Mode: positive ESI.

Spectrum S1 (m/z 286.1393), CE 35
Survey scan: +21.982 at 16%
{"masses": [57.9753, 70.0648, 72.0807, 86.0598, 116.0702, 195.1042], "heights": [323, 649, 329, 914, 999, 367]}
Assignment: Tentative composition C12H20N3O5+. Confidence 0.83. Retention time: 621 s.
Peak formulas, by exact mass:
- m/z 70.0648 C4H8N+
- m/z 72.0807 C4H10N+
- m/z 86.0598 C4H8NO+
- m/z 116.0702 C5H10NO2+
Ranked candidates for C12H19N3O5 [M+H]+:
- NCC(=O)N1CC(O)CC1C(=O)N1CCCC1C(=O)O (34%)
- NCC(=O)N1CCC(O)C1C(=O)N1CCCC1C(=O)O (4%)
- NCCCC1NC(=O)C2CC(O)CN2C(=O)COC1=O (in silico) (3%)
- none of these (59%)

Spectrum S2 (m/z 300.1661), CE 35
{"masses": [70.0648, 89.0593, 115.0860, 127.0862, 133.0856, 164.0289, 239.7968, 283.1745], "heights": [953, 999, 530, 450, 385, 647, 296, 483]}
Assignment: C12H22N5O4+; most likely C12H21N5O4 as [M+H]+. No structure assigned. A better scan would help confirm this. Confidence 0.92. The spectrum may be mixed. Retention time: 621 s.
Peak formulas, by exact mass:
- m/z 70.0648 C4H8N+
- m/z 89.0593 C4H9O2+
- m/z 115.0860 C5H11N2O+
- m/z 127.0862 C6H11N2O+
- m/z 133.0856 C6H13O3+
Ranked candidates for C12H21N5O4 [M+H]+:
- NC(=O)CCC(N)C(=O)NCC(=O)N1CCCC1C(N)=O (in silico) (13%)
- none of these (87%)

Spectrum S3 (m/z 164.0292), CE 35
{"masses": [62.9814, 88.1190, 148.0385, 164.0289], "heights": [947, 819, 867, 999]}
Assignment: Likely inorganic or metal-containing ion. A better scan would help confirm this. Confidence 0.78. Retention time: 624 s.

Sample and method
Mass spectrometer: Obitrap ID-X Tribrid
Study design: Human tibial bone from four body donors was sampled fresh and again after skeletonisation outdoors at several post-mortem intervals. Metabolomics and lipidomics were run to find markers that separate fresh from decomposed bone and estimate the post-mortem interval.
Run details: run type: pooled QC; method: HILIC, positive ESI, metabolomics; material: Bone
Dataset: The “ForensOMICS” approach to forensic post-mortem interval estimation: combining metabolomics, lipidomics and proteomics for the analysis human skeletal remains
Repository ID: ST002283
